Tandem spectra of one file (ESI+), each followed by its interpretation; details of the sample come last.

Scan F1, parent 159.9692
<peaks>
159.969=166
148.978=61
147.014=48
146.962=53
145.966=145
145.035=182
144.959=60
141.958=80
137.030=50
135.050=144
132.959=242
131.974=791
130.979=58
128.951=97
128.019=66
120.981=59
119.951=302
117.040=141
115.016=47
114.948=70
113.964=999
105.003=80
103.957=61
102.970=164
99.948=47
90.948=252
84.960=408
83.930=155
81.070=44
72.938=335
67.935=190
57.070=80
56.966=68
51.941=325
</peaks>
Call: Likely inorganic or metal-containing ion. Confidence 0.80. Observed at 27.8 min.

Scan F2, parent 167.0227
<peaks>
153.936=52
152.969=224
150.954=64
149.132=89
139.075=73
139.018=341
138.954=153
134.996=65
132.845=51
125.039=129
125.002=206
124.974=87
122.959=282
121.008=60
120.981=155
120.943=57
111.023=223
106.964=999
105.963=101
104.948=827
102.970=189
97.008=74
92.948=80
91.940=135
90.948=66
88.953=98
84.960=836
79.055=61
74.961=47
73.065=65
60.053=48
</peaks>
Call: Likely inorganic or metal-containing ion. Confidence 0.80. Observed at 27.8 min.

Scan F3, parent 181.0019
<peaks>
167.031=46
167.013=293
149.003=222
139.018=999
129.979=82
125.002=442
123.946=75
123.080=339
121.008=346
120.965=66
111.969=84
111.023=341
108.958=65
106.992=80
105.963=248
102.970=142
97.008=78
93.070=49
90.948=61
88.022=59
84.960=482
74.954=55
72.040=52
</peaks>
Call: Likely calcium adduct ion: CaC4H8NO3Na+. Confidence 0.65. Observed at 27.8 min.

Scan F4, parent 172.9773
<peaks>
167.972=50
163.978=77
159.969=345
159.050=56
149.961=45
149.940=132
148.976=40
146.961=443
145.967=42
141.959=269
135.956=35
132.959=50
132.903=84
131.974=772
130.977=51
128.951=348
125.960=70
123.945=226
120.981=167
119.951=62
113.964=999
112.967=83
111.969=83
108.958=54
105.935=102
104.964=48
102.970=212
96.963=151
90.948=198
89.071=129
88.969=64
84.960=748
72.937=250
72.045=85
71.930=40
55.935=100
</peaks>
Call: Likely inorganic or metal-containing ion. Confidence 0.80. Observed at 27.8 min.

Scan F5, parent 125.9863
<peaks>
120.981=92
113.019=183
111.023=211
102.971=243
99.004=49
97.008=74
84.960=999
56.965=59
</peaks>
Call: Likely calcium adduct ion: CaC3H4NO2+. Confidence 0.65. Observed at 27.8 min.

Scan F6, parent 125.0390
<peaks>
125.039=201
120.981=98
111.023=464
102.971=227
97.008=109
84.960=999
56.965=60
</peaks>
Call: Likely inorganic or metal-containing ion. This scan alone may not settle the call. Confidence 0.78. Observed at 27.8 min.

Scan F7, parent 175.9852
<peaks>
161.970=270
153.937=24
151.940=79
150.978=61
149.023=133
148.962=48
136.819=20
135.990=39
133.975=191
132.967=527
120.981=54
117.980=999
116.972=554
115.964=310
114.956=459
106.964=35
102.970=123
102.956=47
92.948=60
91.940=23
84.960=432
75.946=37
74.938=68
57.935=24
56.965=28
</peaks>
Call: Likely inorganic or metal-containing ion. Confidence 0.80. Observed at 27.8 min.

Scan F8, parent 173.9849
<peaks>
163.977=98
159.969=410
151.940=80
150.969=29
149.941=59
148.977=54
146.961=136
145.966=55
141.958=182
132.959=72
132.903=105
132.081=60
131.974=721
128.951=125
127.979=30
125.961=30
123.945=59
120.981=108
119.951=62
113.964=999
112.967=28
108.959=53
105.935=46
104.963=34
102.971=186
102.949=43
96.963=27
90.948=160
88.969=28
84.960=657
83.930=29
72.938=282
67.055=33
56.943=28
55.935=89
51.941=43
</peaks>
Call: Likely inorganic or metal-containing ion. Confidence 0.80. Observed at 27.8 min.

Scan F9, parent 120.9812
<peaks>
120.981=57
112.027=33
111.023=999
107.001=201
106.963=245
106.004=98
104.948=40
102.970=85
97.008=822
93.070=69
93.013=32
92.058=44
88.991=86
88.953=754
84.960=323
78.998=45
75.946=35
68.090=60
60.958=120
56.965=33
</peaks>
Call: Neutral losses: 2 H2O to 84.960. Observed at 27.8 min.

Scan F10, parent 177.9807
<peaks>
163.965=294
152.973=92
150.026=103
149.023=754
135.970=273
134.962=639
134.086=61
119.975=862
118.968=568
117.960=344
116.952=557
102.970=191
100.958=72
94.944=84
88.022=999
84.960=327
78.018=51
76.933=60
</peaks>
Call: Likely inorganic or metal-containing ion. Confidence 0.80. Observed at 27.8 min.

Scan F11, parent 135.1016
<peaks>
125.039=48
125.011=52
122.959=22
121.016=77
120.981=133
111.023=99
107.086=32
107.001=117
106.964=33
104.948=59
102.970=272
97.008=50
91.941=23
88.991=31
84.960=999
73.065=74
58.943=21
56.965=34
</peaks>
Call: Likely formula C6H14O3 ([M+H]+, ion C6H15O3+). Much of the strong signal is not assigned to this ion. Observed at 27.8 min.

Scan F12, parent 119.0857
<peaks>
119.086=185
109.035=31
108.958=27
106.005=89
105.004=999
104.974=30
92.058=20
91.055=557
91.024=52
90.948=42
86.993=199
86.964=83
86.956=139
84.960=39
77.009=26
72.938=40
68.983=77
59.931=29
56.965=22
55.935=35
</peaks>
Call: Neutral losses: C2H4 to 91.055. Low-mass fragments fit 91.055 C7H7+. Often a marker: 91.055 (benzyl or tropylium); isomers are possible. Observed at 27.8 min.

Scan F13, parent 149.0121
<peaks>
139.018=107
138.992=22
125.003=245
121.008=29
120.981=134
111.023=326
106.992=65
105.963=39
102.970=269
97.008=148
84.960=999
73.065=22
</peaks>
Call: Likely calcium adduct ion: CaC3H9O4+. Confidence 0.72. Observed at 27.8 min.

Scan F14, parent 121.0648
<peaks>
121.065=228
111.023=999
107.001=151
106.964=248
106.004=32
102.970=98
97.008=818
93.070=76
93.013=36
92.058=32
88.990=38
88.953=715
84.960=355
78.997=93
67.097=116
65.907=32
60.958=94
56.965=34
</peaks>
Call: Tentative composition C8H9O+. This spectrum alone may not be enough to confirm it. Much of the strong signal is not assigned to this ion. Observed at 27.9 min.

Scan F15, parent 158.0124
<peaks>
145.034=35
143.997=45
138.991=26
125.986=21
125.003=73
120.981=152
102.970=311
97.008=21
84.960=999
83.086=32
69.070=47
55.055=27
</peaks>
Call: Likely calcium adduct ion: CaC4H8NO3+. Confidence 0.67. Observed at 27.9 min.

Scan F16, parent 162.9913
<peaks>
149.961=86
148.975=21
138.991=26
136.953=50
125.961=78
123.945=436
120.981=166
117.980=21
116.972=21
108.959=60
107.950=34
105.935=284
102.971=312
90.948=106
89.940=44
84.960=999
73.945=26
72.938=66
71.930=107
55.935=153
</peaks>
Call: Likely inorganic or metal-containing ion. Confidence 0.80. Observed at 27.9 min.

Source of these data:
Organism or sample type: Pavona decussata
Mass spectrometer: ThermoTM Q-ExactiveTM mass spectrometer
Study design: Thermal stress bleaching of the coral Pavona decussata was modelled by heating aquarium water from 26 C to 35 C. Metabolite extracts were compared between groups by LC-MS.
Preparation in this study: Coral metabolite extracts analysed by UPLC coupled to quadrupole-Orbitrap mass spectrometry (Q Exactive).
Material: coral
Dataset: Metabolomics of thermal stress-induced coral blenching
